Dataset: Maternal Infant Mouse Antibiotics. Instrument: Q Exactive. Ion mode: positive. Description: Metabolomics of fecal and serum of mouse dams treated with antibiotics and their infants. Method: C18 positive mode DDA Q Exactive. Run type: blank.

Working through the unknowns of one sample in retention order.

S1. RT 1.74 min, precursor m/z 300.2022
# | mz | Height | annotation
1 | 283.175 | 41 | C12H27O7+ loss of NH3
2 | 192.898 | 8 | 
3 | 179.195 | 7 | 
4 | 177.112 | 11 | 
5 | 174.082 | 9 | 
6 | 167.933 | 8 | 
7 | 167.136 | 7 | 
8 | 166.814 | 8 | 
9 | 163.076 | 12 | C10H11O2+
10 | 144.920 | 7 | 
11 | 133.086 | 56 | C6H13O3+ (*CCOCCOCCO)
12 | 123.839 | 6 | 
13 | 122.913 | 7 | 
14 | 89.060 | 100 | C4H9O2+ (*CCOCCO)
15 | 83.030 | 7 | 
16 | 74.082 | 6 | 
17 | 64.957 | 7 | 
18 | 56.002 | 6 | 
19 | 55.915 | 6 | 
What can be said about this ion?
[M+NH4]+ of C12H26O7, probably Hexaethylene glycol, OCCOCCOCCOCCOCCOCCO. Likely class: Organooxygen compounds. A better scan would help confirm this. Estimated probability 0.89.
Structure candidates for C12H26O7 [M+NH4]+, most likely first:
  Hexaethylene glycol, OCCOCCOCCOCCOCCOCCO (0.89)
  other (0.11)

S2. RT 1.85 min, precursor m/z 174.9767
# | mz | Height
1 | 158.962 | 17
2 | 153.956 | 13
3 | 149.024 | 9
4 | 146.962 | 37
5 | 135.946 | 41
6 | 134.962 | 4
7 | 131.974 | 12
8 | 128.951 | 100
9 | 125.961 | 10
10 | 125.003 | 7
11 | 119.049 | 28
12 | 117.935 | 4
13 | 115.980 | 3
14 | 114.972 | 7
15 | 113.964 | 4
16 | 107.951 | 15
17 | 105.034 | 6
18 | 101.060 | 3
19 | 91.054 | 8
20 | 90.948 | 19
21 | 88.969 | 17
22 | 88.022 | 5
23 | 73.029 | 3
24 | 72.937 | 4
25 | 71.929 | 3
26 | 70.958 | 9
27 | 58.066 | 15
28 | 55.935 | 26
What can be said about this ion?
Reads as inorganic or metal-containing ion. Estimated probability 0.80.

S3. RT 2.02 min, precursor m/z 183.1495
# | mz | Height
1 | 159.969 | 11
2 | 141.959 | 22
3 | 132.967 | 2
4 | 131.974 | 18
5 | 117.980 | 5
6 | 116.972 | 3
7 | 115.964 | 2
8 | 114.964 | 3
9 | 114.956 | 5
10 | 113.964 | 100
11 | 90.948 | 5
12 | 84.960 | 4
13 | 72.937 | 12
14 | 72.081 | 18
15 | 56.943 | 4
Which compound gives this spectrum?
Reads as inorganic or metal-containing ion. Estimated probability 0.80.

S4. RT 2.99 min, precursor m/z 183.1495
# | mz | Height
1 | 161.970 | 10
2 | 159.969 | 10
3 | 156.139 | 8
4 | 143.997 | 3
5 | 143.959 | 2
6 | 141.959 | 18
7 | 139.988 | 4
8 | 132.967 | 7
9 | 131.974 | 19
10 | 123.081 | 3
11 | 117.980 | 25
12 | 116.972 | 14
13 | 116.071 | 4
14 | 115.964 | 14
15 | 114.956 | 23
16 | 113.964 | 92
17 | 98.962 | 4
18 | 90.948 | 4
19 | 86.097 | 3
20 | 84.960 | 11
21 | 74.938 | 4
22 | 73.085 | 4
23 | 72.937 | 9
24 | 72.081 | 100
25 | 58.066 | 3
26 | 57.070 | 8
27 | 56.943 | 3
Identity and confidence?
C10H19N2O+; most likely C10H18N2O as [M+H]+. No structure assigned. Some main peaks are unassigned, so the spectrum may be mixed.

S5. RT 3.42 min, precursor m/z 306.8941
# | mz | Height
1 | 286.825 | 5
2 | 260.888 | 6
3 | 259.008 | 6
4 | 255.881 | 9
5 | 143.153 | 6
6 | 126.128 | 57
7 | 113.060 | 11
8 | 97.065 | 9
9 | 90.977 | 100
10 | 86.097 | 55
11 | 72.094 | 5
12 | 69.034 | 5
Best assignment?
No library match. No confident formula. Low-mass fragments fit 97.065 C6H9O+, 86.097 C5H12N+.

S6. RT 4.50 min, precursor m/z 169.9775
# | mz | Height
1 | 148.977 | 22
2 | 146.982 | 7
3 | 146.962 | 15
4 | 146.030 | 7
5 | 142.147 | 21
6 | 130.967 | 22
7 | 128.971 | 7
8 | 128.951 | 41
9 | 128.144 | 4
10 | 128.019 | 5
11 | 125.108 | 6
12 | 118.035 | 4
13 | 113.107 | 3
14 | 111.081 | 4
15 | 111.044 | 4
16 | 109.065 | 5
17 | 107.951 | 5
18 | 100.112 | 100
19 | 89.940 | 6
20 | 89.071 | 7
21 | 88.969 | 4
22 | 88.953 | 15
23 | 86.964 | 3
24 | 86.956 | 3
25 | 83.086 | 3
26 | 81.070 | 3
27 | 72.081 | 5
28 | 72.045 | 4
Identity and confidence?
Probably not a sample metabolite as such: iron adduct ion, FeC4H6N2O2+. Estimated probability 0.97.

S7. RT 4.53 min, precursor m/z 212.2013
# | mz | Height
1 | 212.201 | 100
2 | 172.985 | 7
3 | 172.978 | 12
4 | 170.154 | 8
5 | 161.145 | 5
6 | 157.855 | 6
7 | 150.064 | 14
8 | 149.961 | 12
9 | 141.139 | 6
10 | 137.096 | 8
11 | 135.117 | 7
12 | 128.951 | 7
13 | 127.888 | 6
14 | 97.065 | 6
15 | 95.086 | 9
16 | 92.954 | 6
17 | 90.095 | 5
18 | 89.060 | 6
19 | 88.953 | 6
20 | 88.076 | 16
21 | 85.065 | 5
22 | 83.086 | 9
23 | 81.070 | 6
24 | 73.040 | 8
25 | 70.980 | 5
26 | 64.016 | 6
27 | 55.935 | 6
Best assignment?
Ion formula probably C13H26NO+.

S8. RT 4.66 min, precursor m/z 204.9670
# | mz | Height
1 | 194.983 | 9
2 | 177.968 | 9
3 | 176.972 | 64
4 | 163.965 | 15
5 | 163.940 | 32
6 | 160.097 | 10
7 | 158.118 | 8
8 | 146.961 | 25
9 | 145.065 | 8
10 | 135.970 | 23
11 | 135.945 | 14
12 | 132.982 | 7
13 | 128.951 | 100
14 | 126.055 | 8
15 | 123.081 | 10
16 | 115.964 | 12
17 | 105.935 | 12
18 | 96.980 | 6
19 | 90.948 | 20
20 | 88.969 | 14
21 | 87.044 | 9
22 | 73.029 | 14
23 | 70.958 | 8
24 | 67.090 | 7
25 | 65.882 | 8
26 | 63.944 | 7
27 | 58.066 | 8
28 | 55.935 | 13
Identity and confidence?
Reads as inorganic or metal-containing ion. Estimated probability 0.80.

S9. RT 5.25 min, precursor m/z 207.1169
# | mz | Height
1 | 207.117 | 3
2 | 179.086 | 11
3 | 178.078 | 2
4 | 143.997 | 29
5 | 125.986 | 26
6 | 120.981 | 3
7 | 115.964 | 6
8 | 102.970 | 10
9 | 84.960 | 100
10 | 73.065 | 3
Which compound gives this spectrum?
Ion formula C16H15+; adduct and structure open. A better scan would help confirm this. Some main peaks are unassigned, so the spectrum may be mixed.

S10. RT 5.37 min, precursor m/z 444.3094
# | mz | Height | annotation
1 | 428.484 | 8 | 
2 | 417.679 | 9 | 
3 | 399.251 | 30 | C18H40O7P+ loss of C2H7N
4 | 347.002 | 9 | 
5 | 339.981 | 8 | 
6 | 299.162 | 64 | C12H28O6P+
7 | 277.301 | 8 | 
8 | 215.968 | 8 | 
9 | 199.073 | 100 | C6H16O5P+
10 | 181.147 | 7 | 
11 | 163.991 | 8 | 
12 | 143.011 | 13 | C2H8O5P+
13 | 133.942 | 7 | 
14 | 101.096 | 29 | C6H13O+
15 | 98.984 | 11 | H4O4P+
16 | 90.977 | 10 | 
17 | 87.044 | 8 | C4H7O2+
18 | 83.086 | 34 | C6H11+
19 | 58.031 | 5 | 
20 | 57.070 | 45 | C4H9+
21 | 55.055 | 15 | C4H7+
Annotation?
C20H47NO7P+; most likely C20H43O7P as [M+NH4]+. No structure assigned. Estimated probability 0.86.

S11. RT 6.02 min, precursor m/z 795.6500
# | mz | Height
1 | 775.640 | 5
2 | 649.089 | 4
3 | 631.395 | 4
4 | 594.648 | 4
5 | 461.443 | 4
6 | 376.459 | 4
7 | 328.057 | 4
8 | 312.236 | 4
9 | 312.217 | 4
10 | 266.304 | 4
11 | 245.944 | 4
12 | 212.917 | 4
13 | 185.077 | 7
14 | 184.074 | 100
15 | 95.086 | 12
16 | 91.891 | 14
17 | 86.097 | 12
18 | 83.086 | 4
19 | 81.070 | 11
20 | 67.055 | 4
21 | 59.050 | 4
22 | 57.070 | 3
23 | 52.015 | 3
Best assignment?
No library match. No confident formula. Low-mass fragments fit 95.086 C7H11+, 86.097 C5H12N+, 81.070 C6H9+.

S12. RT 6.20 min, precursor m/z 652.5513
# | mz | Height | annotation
1 | 409.330 | 11 | C25H45O4+
2 | 408.319 | 7 | 
3 | 407.317 | 21 | C25H43O4+
4 | 383.315 | 11 | C23H43O4+
5 | 381.301 | 13 | C23H41O4+
6 | 356.289 | 17 | 
7 | 355.285 | 100 | C21H39O4+
8 | 353.269 | 13 | C21H37O4+
9 | 137.133 | 8 | C10H17+
10 | 135.117 | 18 | C10H15+
11 | 123.117 | 19 | C9H15+
12 | 121.101 | 12 | C9H13+
13 | 111.117 | 8 | C8H15+
14 | 109.101 | 35 | C8H13+
15 | 107.086 | 10 | C8H11+
16 | 97.101 | 12 | C7H13+
17 | 95.086 | 54 | C7H11+
18 | 93.070 | 15 | C7H9+
19 | 85.101 | 18 | C6H13+
20 | 83.086 | 19 | C6H11+
21 | 81.070 | 50 | C6H9+
22 | 79.055 | 17 | C6H7+
23 | 71.086 | 32 | C5H11+
24 | 71.050 | 32 | C4H7O+
25 | 69.070 | 20 | C5H9+
26 | 67.055 | 30 | C5H7+
27 | 57.070 | 39 | C4H9+
28 | 55.055 | 9 | C4H7+
Which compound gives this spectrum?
Ion formula probably C39H74NO6+.

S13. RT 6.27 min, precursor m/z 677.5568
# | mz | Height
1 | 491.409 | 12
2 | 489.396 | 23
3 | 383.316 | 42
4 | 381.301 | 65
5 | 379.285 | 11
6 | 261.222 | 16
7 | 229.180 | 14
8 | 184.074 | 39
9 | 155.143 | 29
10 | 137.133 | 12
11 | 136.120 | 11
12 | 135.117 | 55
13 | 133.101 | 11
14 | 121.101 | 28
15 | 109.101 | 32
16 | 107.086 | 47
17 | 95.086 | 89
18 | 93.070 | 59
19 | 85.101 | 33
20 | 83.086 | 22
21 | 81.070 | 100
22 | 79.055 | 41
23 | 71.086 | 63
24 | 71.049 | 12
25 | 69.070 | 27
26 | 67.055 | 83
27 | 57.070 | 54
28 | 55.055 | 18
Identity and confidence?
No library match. No confident formula. Low-mass fragments fit 155.143 C10H19O+, 137.133 C10H17+, 135.117 C10H15+, 133.101 C10H13+, 121.101 C9H13+, 109.101 C8H13+, 107.086 C8H11+, 95.086 C7H11+, 93.070 C7H9+, 85.101 C6H13+, 83.086 C6H11+, 81.070 C6H9+, 79.055 C6H7+, 71.086 C5H11+, 71.049 C4H7O+, 69.070 C5H9+, 67.055 C5H7+, 57.070 C4H9+, 55.055 C4H7+.

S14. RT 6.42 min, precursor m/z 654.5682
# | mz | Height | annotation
1 | 467.409 | 12 | C29H55O4+
2 | 409.332 | 36 | C25H45O4+
3 | 383.316 | 38 | C23H43O4+
4 | 382.304 | 19 | 
5 | 381.301 | 43 | C23H41O4+
6 | 356.288 | 45 | 
7 | 355.285 | 96 | C21H39O4+
8 | 211.206 | 12 | C14H27O+
9 | 137.133 | 20 | C10H17+
10 | 135.117 | 34 | C10H15+
11 | 123.117 | 32 | C9H15+
12 | 121.102 | 29 | C9H13+
13 | 111.117 | 19 | C8H15+
14 | 109.101 | 56 | C8H13+
15 | 107.086 | 12 | C8H11+
16 | 97.101 | 30 | C7H13+
17 | 95.086 | 100 | C7H11+
18 | 93.070 | 21 | C7H9+
19 | 85.101 | 42 | C6H13+
20 | 83.086 | 55 | C6H11+
21 | 81.070 | 90 | C6H9+
22 | 79.055 | 16 | C6H7+
23 | 71.086 | 74 | C5H11+
24 | 71.050 | 74 | C4H7O+
25 | 69.070 | 37 | C5H9+
26 | 67.055 | 62 | C5H7+
27 | 57.070 | 75 | C4H9+
28 | 55.055 | 20 | C4H7+
Best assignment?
Ion formula probably C39H76NO6+.

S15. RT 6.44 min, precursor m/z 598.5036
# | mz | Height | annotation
1 | 409.332 | 14 | C25H45O4+
2 | 383.317 | 12 | C23H43O4+
3 | 381.300 | 33 | C23H41O4+
4 | 355.284 | 14 | C21H39O4+
5 | 353.269 | 19 | C21H37O4+
6 | 327.254 | 31 | C19H35O4+
7 | 325.238 | 13 | C19H33O4+
8 | 300.226 | 18 | 
9 | 299.222 | 100 | C17H31O4+
10 | 183.175 | 23 | C12H23O+
11 | 165.164 | 9 | C12H21+
12 | 155.143 | 8 | C10H19O+
13 | 135.117 | 13 | C10H15+
14 | 123.117 | 12 | C9H15+
15 | 121.101 | 8 | C9H13+
16 | 109.101 | 47 | C8H13+
17 | 97.101 | 20 | C7H13+
18 | 95.086 | 75 | C7H11+
19 | 89.060 | 14 | 
20 | 85.101 | 28 | C6H13+
21 | 83.086 | 25 | C6H11+
22 | 81.070 | 48 | C6H9+
23 | 71.086 | 46 | C5H11+
24 | 71.050 | 16 | C4H7O+
25 | 69.070 | 24 | C5H9+
26 | 67.055 | 31 | C5H7+
27 | 57.070 | 49 | C4H9+
28 | 55.055 | 15 | C4H7+
What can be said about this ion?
C35H68NO6+; most likely C35H64O6 as [M+NH4]+. No structure assigned. Estimated probability 0.71.

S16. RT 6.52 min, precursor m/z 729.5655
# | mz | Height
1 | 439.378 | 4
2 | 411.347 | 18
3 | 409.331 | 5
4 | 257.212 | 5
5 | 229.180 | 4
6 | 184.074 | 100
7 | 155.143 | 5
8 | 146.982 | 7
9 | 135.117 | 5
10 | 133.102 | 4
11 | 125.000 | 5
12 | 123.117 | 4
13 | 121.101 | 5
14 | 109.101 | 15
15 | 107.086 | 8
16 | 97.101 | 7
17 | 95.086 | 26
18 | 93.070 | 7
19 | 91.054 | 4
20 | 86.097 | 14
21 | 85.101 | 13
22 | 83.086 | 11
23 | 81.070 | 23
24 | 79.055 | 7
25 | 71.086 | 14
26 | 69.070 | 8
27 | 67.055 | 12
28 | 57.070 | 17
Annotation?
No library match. No confident formula. Low-mass fragments fit 135.117 C10H15+, 121.101 C9H13+, 109.101 C8H13+, 107.086 C8H11+, 97.101 C7H13+, 95.086 C7H11+, 93.070 C7H9+, 86.097 C5H12N+, 85.101 C6H13+, 83.086 C6H11+, 81.070 C6H9+, 79.055 C6H7+, 71.086 C5H11+, 69.070 C5H9+, 67.055 C5H7+, 57.070 C4H9+.

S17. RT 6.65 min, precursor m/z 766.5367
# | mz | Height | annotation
1 | 468.413 | 21 | 
2 | 467.410 | 13 | C29H55O4+
3 | 339.290 | 32 | C21H39O3+
4 | 184.073 | 65 | C5H15NO4P+
5 | 135.117 | 18 | C10H15+
6 | 133.101 | 13 | C10H13+
7 | 123.117 | 17 | C9H15+
8 | 121.101 | 23 | C9H13+
9 | 120.966 | 14 | 
10 | 119.086 | 19 | C9H11+
11 | 109.101 | 43 | C8H13+
12 | 107.086 | 20 | C8H11+
13 | 105.070 | 22 | C8H9+
14 | 97.101 | 25 | C7H13+
15 | 96.089 | 14 | 
16 | 95.086 | 100 | C7H11+
17 | 93.070 | 31 | C7H9+
18 | 91.054 | 26 | C7H7+
19 | 85.101 | 24 | C6H13+
20 | 83.086 | 40 | C6H11+
21 | 82.073 | 13 | 
22 | 81.070 | 86 | C6H9+
23 | 79.054 | 25 | C6H7+
24 | 71.086 | 43 | C5H11+
25 | 69.070 | 38 | C5H9+
26 | 67.055 | 62 | C5H7+
27 | 57.070 | 52 | C4H9+
28 | 55.055 | 19 | C4H7+
Identity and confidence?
Ion formula probably C43H77NO8P+. A better scan would help confirm this. Estimated probability 0.73.

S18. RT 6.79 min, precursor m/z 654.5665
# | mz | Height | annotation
1 | 409.331 | 27 | C25H45O4+
2 | 384.318 | 12 | 
3 | 383.316 | 42 | C23H43O4+
4 | 381.300 | 44 | C23H41O4+
5 | 356.288 | 41 | 
6 | 355.285 | 83 | C21H39O4+
7 | 137.133 | 12 | C10H17+
8 | 135.117 | 25 | C10H15+
9 | 123.117 | 19 | C9H15+
10 | 121.101 | 23 | C9H13+
11 | 111.117 | 18 | C8H15+
12 | 110.105 | 11 | 
13 | 109.101 | 53 | C8H13+
14 | 107.086 | 21 | C8H11+
15 | 97.101 | 32 | C7H13+
16 | 96.089 | 12 | 
17 | 95.086 | 100 | C7H11+
18 | 93.070 | 22 | C7H9+
19 | 85.101 | 38 | C6H13+
20 | 83.086 | 37 | C6H11+
21 | 81.070 | 88 | C6H9+
22 | 79.055 | 11 | C6H7+
23 | 71.086 | 63 | C5H11+
24 | 71.050 | 73 | C4H7O+
25 | 69.070 | 37 | C5H9+
26 | 67.055 | 44 | C5H7+
27 | 57.070 | 75 | C4H9+
28 | 55.055 | 23 | C4H7+
Identity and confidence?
Ion formula probably C39H76NO6+.

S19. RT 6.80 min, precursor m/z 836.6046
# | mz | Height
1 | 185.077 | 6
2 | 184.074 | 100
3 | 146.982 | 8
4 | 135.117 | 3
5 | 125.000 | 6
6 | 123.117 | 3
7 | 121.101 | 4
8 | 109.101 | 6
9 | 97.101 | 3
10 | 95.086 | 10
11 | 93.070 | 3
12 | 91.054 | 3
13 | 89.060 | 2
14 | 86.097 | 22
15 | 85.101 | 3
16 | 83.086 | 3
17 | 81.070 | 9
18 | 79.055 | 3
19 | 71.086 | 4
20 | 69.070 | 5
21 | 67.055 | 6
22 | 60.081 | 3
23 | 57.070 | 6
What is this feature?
Tentatively the lipid PC 40:6 (C48H84NO8P, [M+H]+). The selected precursor is its M+2 isotope peak. Estimated probability 0.67.
